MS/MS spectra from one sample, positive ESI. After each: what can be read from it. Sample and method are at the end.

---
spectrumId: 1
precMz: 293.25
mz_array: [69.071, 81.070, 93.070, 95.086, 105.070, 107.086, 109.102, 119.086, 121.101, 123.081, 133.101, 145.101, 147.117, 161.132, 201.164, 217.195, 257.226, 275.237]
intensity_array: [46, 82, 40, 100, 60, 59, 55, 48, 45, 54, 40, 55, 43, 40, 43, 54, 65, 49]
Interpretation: Small ions: 93.070 C7H9+, 81.070 C6H9+, 69.071 C5H9+. Formula: undetermined. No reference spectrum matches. Retention time: 4.1 min.

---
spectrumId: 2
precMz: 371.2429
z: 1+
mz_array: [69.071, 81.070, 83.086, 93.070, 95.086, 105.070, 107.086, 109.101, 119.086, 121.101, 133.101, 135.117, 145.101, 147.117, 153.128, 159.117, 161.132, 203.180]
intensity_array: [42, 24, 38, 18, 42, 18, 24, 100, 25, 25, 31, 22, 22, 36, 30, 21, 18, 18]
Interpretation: Small ions: 153.128 C10H17O+, 119.086 C9H11+, 109.101 C8H13+, 107.086 C8H11+, 105.070 C8H9+, 95.086 C7H11+, 93.070 C7H9+, 83.086 C6H11+, 81.070 C6H9+, 69.071 C5H9+. Formula: undetermined. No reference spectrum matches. Retention time: 3.7 min.

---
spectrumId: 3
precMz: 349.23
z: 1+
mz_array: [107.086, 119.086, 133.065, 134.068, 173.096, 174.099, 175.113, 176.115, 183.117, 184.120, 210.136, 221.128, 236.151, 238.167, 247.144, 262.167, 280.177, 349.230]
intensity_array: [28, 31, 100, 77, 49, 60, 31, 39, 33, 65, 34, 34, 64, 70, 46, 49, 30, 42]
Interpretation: Small ions: 119.086 C9H11+, 107.086 C8H11+. Formula: undetermined. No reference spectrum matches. Retention time: 3.8 min.

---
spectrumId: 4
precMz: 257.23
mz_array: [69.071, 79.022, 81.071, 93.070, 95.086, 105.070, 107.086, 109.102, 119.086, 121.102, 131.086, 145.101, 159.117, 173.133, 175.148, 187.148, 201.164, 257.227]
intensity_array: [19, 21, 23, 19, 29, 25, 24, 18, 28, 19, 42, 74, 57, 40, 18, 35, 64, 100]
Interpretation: Small ions: 69.071 C5H9+. Formula: undetermined. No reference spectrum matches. Retention time: 4.1 min.

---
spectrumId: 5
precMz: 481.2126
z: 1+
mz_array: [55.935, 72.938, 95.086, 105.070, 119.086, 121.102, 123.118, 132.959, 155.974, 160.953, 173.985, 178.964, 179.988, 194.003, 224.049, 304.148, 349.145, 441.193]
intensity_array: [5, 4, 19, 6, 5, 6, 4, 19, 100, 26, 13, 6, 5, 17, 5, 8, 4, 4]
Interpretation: Small ions: 119.086 C9H11+, 105.070 C8H9+, 95.086 C7H11+. Formula: undetermined. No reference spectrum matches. Retention time: 4.4 min.

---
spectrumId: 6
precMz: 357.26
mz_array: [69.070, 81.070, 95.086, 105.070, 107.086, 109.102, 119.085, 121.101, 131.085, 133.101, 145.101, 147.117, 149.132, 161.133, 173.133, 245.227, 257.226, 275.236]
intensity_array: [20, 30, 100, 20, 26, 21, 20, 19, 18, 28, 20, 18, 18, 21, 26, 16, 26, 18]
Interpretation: Small ions: 173.133 C13H17+, 131.085 C10H11+, 119.085 C9H11+, 109.102 C8H13+, 107.086 C8H11+, 105.070 C8H9+, 95.086 C7H11+, 81.070 C6H9+, 69.070 C5H9+. Formula: undetermined. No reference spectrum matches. Retention time: 4.1 min.

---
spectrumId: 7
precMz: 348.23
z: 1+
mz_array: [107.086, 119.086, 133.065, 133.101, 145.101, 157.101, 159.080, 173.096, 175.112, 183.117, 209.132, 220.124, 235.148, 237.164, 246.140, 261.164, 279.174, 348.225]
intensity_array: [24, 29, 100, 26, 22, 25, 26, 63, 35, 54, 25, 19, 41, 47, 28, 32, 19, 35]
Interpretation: Small ions: 157.101 C12H13+, 119.086 C9H11+, 107.086 C8H11+. Formula: undetermined. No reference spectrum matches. Retention time: 3.8 min.

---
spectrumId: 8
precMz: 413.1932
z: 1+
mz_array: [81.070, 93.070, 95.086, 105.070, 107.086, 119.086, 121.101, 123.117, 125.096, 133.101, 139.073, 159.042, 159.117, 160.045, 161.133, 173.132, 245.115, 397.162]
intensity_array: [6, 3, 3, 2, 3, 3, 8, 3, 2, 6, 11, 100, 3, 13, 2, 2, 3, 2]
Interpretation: Small ions: 81.070 C6H9+. Formula: undetermined. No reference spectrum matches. Retention time: 4.2 min.

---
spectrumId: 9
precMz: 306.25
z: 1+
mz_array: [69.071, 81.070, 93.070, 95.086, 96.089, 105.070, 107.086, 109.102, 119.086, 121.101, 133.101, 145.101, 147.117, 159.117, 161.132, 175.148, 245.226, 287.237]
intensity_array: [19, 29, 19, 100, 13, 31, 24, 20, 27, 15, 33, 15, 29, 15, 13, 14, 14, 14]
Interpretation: Small ions: 109.102 C8H13+, 105.070 C8H9+, 95.086 C7H11+, 93.070 C7H9+, 81.070 C6H9+, 69.071 C5H9+. Formula: undetermined. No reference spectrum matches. Retention time: 4.3 min.

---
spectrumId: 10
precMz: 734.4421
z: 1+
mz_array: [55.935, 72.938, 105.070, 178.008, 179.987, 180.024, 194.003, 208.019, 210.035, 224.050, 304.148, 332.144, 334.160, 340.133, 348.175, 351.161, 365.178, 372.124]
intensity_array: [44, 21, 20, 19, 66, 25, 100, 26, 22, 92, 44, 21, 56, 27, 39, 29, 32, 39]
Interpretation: Small ions: 105.070 C8H9+. Formula: undetermined. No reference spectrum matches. Retention time: 4.4 min.

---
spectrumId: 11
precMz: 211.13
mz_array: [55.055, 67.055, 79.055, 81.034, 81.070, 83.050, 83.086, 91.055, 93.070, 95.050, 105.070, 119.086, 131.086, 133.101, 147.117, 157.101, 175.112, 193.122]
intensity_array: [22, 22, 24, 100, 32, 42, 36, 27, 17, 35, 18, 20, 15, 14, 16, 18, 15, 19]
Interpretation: Small ions: 83.086 C6H11+. Formula: undetermined. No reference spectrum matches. Retention time: 3.9 min.

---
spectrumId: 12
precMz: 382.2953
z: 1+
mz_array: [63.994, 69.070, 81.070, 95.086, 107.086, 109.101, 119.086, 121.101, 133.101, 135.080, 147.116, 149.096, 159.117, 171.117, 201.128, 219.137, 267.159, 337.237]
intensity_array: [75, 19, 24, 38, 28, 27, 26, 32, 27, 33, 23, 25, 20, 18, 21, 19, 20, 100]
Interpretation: Small ions: 171.117 C13H15+, 149.096 C10H13O+, 135.080 C9H11O+, 119.086 C9H11+, 109.101 C8H13+, 107.086 C8H11+, 95.086 C7H11+, 81.070 C6H9+, 69.070 C5H9+. Formula: undetermined. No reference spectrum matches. Retention time: 4.1 min.

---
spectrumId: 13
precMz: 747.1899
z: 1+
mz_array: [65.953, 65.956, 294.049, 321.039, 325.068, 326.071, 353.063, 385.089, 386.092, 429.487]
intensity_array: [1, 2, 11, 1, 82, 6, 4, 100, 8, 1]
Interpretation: Formula: undetermined. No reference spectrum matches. Retention time: 3.9 min.

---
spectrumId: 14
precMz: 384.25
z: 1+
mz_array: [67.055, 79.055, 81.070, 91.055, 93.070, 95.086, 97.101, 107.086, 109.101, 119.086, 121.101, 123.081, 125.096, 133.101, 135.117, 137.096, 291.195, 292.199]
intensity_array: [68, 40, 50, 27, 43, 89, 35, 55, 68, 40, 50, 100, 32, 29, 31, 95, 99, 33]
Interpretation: Small ions: 137.096 C9H13O+, 125.096 C8H13O+, 123.081 C8H11O+, 119.086 C9H11+, 109.101 C8H13+, 107.086 C8H11+, 97.101 C7H13+, 95.086 C7H11+, 93.070 C7H9+, 91.055 C7H7+, 81.070 C6H9+, 79.055 C6H7+, 67.055 C5H7+. Formula: undetermined. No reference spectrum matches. Retention time: 3.8 min.

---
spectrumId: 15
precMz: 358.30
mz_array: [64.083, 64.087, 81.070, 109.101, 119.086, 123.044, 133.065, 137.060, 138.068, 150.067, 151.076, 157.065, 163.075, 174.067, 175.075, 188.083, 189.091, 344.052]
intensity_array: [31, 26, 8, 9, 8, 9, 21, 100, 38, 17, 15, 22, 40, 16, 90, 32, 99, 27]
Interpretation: Small ions: 123.044 C7H7O2+, 119.086 C9H11+, 109.101 C8H13+, 81.070 C6H9+. Formula: undetermined. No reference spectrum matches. Retention time: 4.3 min.

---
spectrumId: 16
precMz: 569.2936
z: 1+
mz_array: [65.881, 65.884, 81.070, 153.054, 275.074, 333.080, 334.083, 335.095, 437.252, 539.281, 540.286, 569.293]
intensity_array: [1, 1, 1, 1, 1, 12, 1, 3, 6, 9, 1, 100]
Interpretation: Small ions: 81.070 C6H9+. Formula: undetermined. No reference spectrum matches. Retention time: 3.8 min.

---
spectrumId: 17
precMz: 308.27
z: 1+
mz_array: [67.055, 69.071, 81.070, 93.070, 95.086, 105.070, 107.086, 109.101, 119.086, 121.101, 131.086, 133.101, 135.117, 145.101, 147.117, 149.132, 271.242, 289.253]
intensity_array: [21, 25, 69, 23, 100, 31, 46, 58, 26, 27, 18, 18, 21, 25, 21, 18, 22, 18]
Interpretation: Small ions: 119.086 C9H11+, 109.101 C8H13+, 107.086 C8H11+, 105.070 C8H9+, 95.086 C7H11+, 93.070 C7H9+, 81.070 C6H9+, 69.071 C5H9+, 67.055 C5H7+. Formula: undetermined. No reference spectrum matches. Retention time: 3.8 min.

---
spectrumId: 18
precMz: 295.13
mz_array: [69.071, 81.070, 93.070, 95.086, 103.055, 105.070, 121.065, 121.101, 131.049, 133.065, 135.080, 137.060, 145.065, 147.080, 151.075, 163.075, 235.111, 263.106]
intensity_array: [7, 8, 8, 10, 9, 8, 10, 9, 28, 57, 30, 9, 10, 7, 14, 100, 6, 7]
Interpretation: Small ions: 135.080 C9H11O+, 121.065 C8H9O+, 105.070 C8H9+, 103.055 C8H7+, 95.086 C7H11+, 93.070 C7H9+, 81.070 C6H9+, 69.071 C5H9+. Formula: undetermined. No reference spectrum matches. Retention time: 4.2 min.

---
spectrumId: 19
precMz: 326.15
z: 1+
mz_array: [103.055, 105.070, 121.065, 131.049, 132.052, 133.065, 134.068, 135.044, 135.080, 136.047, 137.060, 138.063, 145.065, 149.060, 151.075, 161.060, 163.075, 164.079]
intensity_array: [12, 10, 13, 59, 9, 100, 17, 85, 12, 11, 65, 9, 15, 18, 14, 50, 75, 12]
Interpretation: Small ions: 135.080 C9H11O+, 121.065 C8H9O+, 105.070 C8H9+, 103.055 C8H7+. Formula: undetermined. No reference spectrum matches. Retention time: 4.0 min.

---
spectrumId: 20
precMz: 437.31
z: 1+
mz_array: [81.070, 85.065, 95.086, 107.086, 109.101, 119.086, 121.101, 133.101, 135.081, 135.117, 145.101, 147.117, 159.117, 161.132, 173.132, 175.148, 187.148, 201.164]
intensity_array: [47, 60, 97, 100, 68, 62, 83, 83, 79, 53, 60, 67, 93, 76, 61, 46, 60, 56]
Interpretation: Small ions: 173.132 C13H17+, 135.081 C9H11O+, 119.086 C9H11+, 109.101 C8H13+, 107.086 C8H11+, 95.086 C7H11+, 85.065 C5H9O+, 81.070 C6H9+. Formula: undetermined. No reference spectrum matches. Retention time: 4.2 min.

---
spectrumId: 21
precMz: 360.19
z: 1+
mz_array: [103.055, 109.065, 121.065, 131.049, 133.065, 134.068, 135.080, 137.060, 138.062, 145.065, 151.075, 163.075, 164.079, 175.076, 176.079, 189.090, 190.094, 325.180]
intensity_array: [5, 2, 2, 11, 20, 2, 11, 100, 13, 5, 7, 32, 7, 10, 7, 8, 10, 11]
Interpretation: C21H27O5+; most likely C21H26O5 as [M+H]+. No structure assigned. What was isolated is the M+1 isotope of that ion. Retention time: 4.2 min.

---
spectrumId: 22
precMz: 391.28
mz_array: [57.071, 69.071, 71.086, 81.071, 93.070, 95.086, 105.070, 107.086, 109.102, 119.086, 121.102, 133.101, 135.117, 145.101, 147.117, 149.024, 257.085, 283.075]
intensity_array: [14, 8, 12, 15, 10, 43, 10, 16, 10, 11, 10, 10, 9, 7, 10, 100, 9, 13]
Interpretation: Small ions: 119.086 C9H11+, 109.102 C8H13+, 107.086 C8H11+, 105.070 C8H9+, 95.086 C7H11+, 93.070 C7H9+, 81.071 C6H9+, 71.086 C5H11+. Formula: undetermined. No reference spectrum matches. Retention time: 4.3 min.

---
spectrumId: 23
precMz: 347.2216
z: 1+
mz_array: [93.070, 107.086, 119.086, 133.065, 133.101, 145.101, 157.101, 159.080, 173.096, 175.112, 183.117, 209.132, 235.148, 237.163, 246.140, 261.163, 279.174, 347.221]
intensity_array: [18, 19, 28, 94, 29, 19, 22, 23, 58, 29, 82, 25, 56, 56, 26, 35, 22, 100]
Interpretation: Small ions: 157.101 C12H13+, 119.086 C9H11+, 107.086 C8H11+, 93.070 C7H9+. Formula: undetermined. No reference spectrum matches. Retention time: 3.9 min.

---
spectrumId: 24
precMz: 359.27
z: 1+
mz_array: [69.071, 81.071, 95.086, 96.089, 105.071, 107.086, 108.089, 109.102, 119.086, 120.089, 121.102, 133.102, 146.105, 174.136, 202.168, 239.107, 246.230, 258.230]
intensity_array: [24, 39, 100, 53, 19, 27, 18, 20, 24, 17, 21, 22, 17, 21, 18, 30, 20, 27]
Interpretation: Small ions: 119.086 C9H11+, 109.102 C8H13+, 107.086 C8H11+, 105.071 C8H9+, 95.086 C7H11+, 81.071 C6H9+. Formula: undetermined. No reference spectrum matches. Retention time: 4.1 min.

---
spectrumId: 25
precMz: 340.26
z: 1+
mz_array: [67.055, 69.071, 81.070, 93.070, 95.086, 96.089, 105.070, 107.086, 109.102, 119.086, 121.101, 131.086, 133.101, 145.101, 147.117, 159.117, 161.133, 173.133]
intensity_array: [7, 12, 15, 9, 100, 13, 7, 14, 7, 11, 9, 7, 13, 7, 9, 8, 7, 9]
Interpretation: Small ions: 173.133 C13H17+, 131.086 C10H11+, 119.086 C9H11+, 109.102 C8H13+, 107.086 C8H11+, 105.070 C8H9+, 95.086 C7H11+, 93.070 C7H9+, 81.070 C6H9+, 69.071 C5H9+, 67.055 C5H7+. Formula: undetermined. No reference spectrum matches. Retention time: 4.1 min.

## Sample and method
Source: Euphorbiaceae
MS platform: Q-Exactive Plus
Preparation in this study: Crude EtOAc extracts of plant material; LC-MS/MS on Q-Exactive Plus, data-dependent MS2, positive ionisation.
Material: plant crude extract
Method: Q-Exactive Plus, ddMS2, positive mode
Setting: New Caledonia
Extract: ethyl acetate
Study: New Caledonian Euphorbiaceae part2
Repository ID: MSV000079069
